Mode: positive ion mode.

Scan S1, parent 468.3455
<5%: m/z 75.0444 / 84.0816 / 85.1007 / 124.0158 / 142.0281 / 165.0542 [C9H9O3+] / 173.0211 [C3H10O6P+] / 182.0830 / 425.3010
5-20%: m/z 98.9847 [H4O4P+] / 136.0761 [C8H10NO+] / 155.0104 [C3H8O5P+] / 313.3301 / 392.2945 [C20H43NO4P+ (loss of C3H8O2)] / 448.3200 / 466.3293
>20%: m/z 294.3164 [C20H40N+] / 295.3200 / 312.3271 [C20H42NO+]
Call: Probably LPE O-18:0, C23H50NO6P, as [M+H]+. RT 7.8 min.

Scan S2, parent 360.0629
<5%: m/z 124.0217 [C6H6NS+] / 226.0398 / 237.0487 / 358.3685
5-20%: m/z 225.0449 / 258.0225 / 259.0172
>20%: m/z 224.0409 [C13H8N2S+•] / 257.0207 [C13H9N2S2+] / 360.0631 [C20H14N3S2+ precursor]
Call: Best ion formula, uncertain: C20H14N3S2+. RT 8.0 min.

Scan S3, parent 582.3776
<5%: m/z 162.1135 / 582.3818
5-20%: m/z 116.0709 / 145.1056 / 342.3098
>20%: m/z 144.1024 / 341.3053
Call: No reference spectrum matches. Formula: undetermined. Low-mass fragments fit 144.1024 C7H14NO2+, 116.0709 C5H10NO2+. RT 8.1 min.

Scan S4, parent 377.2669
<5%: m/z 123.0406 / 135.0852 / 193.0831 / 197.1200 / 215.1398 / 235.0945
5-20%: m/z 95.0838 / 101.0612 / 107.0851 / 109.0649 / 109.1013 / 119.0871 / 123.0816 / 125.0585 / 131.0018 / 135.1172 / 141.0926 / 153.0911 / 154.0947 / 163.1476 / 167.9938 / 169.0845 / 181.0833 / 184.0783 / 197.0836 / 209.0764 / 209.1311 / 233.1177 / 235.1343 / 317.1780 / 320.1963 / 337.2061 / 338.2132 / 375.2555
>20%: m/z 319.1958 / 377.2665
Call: The ion is C21H38NaO4+. Another ion of the same compound would help confirm this. RT 8.1 min.

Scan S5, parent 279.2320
5-20%: m/z 67.0541 [C5H7+] / 79.0544 [C6H7+] / 82.0761 / 85.0676 / 93.0698 [C7H9+] / 96.0909 / 97.0639 / 105.0700 [C8H9+] / 107.0857 [C8H11+] / 108.0905 / 111.0801 [C7H11O+] / 119.0877 / 121.1017 [C9H13+] / 123.0808 [C8H11O+] / 123.1177 [C9H15+] / 133.1016 [C10H13+] / 137.1329 [C10H17+] / 145.1002 / 147.0837 / 147.1189 / 149.1324 [C11H17+] / 171.0390 / 173.1333 / 202.0507 / 219.0577 / 221.1120 / 277.1064 / 277.1410 / 277.1782 / 279.2331 [C18H31O2+ precursor]
>20%: m/z 81.0704 [C6H9+] / 95.0856 [C7H11+] / 109.1024 / 135.1170 [C10H15+] / 149.0236 / 201.0461
Call: Probably FA 18:3, C18H30O2, as [M+H]+. RT 8.1 min.

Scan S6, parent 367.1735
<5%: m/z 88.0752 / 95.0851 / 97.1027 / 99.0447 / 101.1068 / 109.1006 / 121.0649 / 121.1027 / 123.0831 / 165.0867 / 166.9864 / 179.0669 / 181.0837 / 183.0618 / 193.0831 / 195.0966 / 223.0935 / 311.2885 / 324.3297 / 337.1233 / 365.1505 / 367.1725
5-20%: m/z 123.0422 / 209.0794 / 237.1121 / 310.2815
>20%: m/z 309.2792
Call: Best ion formula, uncertain: C17H28NaO7+. This spectrum alone may not be enough to confirm it. Much of the strong signal is not assigned to this ion. RT 8.1 min.

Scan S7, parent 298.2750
<5%: m/z 71.0871 / 81.0696 / 83.0859 / 85.1016 / 89.0787 / 105.0714 / 107.0867 / 109.1013 [C8H13+] / 123.0798 / 211.2050
5-20%: m/z 70.0654 [C4H8N+] / 95.0863 [C7H11+]
>20%: m/z 88.0761 [C4H10NO+] / 298.2746 [C18H36NO2+ precursor]
Call: Ion C18H36NO2+, likely [M+H]+ of C18H35NO2; structure open. RT 8.2 min.
Chance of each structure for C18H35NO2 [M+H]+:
  1-morpholin-4-yltetradecan-1-one, CCCCCCCCCCCCCC(=O)N1CCOCC1: 0.36
  none of these: 0.64

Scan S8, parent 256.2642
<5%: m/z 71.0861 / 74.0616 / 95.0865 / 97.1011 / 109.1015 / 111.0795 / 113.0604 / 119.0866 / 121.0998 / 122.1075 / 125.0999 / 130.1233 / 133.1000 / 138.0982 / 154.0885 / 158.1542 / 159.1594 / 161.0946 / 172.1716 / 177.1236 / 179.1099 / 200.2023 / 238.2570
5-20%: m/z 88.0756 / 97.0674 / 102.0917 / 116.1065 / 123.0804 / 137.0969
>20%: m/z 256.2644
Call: Ion C16H34NO+, likely [M+H]+ of C16H33NO; structure open. RT 8.3 min.

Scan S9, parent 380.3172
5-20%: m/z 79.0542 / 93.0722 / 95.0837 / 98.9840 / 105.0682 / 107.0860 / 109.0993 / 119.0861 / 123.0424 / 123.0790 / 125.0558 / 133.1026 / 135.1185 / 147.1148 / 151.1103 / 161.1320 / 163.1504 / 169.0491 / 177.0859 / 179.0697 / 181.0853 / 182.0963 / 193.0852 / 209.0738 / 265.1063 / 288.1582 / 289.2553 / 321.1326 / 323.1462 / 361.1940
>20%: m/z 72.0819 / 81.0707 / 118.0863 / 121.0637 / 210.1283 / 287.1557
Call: The ion is C23H42NO3+. RT 8.3 min.

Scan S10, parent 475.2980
<5%: m/z 121.1018 / 123.1162 / 137.0567 / 147.1174 / 165.0915 / 175.0130 / 179.0695 / 181.0844 / 193.0809 / 195.1027 / 197.0793 / 209.0801 / 255.1191 / 269.1348 / 271.1194 / 285.1313 / 305.2471 / 325.1221 / 337.2819 / 365.1777 / 473.3628 / 475.3000 [C28H44O4P+ precursor]
5-20%: m/z 123.0413 / 252.0489 / 308.1138 / 419.2401
>20%: m/z 251.0466 [C12H12O4P+] / 307.1101 [C16H20O4P+] / 363.1735 [C20H28O4P+] / 364.1754
Call: Ion C28H44O4P+, likely [M+H]+ of C28H43O4P; structure open. RT 8.3 min.
Chance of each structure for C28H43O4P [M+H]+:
  bis(2,4-ditert-butylphenyl) hydrogen phosphate, CC(C)(C)c1ccc(OP(=O)(O)Oc2ccc(C(C)(C)C)cc2C(C)(C)C)c(C(C)(C)C)c1: 0.30
  bis(2,6-ditert-butylphenyl) hydrogen phosphate, CC(C)(C)c1cccc(C(C)(C)C)c1OP(=O)(O)Oc1c(C(C)(C)C)cccc1C(C)(C)C: 0.07
  CC(C)(C)CC(C)(C)c1ccc(OP(=O)(O)Oc2ccc(C(C)(C)CC(C)(C)C)cc2)cc1: 0.04
  bis(3,5-ditert-butylphenyl) hydrogen phosphate, CC(C)(C)c1cc(OP(=O)(O)Oc2cc(C(C)(C)C)cc(C(C)(C)C)c2)cc(C(C)(C)C)c1: 0.03
  none of these: 0.56

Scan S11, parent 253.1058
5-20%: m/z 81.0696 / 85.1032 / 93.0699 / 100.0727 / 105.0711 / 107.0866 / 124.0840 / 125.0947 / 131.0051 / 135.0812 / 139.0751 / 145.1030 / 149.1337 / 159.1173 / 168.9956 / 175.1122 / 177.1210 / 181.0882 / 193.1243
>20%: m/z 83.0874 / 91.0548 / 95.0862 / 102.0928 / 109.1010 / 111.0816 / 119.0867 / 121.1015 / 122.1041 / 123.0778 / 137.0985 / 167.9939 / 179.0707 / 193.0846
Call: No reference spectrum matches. Formula: undetermined. Precursor loses C2H4O2 to 193.0846. Low-mass fragments fit 135.0812 C9H11O+, 121.1015 C9H13+, 109.1010 C8H13+, 95.0862 C7H11+, 93.0699 C7H9+, 91.0548 C7H7+, 81.0696 C6H9+. Possible markers: 91.0548 (benzyl or tropylium). RT 8.3 min.

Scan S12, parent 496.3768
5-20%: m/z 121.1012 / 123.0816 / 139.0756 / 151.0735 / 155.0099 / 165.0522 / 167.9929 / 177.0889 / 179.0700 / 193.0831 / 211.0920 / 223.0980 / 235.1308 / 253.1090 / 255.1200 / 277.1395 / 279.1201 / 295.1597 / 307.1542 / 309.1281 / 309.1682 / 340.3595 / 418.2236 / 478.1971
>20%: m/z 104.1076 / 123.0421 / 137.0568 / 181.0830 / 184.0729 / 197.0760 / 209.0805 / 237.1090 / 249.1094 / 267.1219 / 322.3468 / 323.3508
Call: Best ion formula, uncertain: C25H55NO6P+. RT 8.4 min.

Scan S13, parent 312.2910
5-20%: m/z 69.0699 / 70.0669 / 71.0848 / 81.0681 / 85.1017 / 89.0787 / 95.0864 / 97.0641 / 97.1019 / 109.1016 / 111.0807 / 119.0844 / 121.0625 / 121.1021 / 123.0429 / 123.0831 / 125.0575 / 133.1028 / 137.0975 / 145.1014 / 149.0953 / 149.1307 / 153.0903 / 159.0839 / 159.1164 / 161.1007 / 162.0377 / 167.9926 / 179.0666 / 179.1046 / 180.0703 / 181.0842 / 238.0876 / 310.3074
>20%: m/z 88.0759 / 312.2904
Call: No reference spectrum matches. Tentative formulas, best first: C19H38NO2+ 0.34. Low-mass fragments fit 111.0807 C7H11O+, 109.1016 C8H13+, 97.1019 C7H13+, 88.0759 C4H10NO+, 85.1017 C6H13+, 69.0699 C5H9+. RT 8.5 min.

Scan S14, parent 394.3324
<5%: m/z 67.0543 / 79.0546 / 83.0853 / 87.1004 / 91.0543 / 93.0704 / 107.0857 [C8H11+] / 109.0638 / 121.1020 / 123.0821 / 123.1188 / 135.1171 / 137.0949 / 147.1163 [C11H15+] / 149.1350 / 161.1335 [C12H17+] / 179.0690 / 193.0829 / 223.0967 / 237.1104 / 245.2271 / 251.0899 / 263.2370 / 267.1209 / 348.3272
5-20%: m/z 81.0703 [C6H9+] / 95.0862 [C7H11+] / 109.1024 / 123.0415 / 133.1044 / 209.0796
>20%: m/z 86.0967 [C5H12N+] / 132.1021 [C6H14NO2+]
Call: A weak lead: FA 18:2 amide of leucine, C24H43NO3, [M+H]+. RT 8.5 min.

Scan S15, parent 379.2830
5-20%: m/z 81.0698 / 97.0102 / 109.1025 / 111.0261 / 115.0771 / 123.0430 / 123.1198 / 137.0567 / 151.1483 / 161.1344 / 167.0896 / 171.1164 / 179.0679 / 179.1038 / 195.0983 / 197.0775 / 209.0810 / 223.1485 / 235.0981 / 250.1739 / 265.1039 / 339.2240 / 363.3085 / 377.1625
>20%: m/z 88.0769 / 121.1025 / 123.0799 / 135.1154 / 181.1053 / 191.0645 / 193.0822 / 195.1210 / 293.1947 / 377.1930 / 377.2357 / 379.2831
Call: Best ion formula, uncertain: C21H40NaO4+. Another ion of the same compound would help confirm this. Much of the strong signal is not assigned to this ion. RT 8.5 min.

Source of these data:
Source given for the study: food metagenome
Instrument: maXis
Run details: extract: ethanol; material: food and beverage; method: C18 RP-UHPLC, Bruker maXis Impact Q-TOF, positive mode LC-MS/MS
Project: Global Foodomics dataset 3500
MassIVE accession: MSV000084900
